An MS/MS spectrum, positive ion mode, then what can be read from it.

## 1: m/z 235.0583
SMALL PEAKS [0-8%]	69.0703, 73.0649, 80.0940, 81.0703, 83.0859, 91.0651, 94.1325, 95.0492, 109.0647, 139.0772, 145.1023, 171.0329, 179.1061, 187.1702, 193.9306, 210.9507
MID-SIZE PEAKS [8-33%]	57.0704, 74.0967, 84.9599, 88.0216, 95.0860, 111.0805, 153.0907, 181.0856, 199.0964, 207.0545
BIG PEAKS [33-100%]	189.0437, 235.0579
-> Tentative composition C10H12NaO5+. This scan alone may not settle the call. tR 58 s.

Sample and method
Organism: Homo sapiens
MS platform: Q Exactive
Preparation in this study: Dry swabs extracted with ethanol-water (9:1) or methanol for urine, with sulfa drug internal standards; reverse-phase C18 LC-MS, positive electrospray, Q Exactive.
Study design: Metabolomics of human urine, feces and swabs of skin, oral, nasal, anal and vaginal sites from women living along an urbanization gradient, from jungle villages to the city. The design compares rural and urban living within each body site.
Material: arm skin
Extract: ethanol-water (9:1)
Clinical group: healthy
Method: C18 positive ESI, Q Exactive
Project: Amerindians UrbanizationGradient
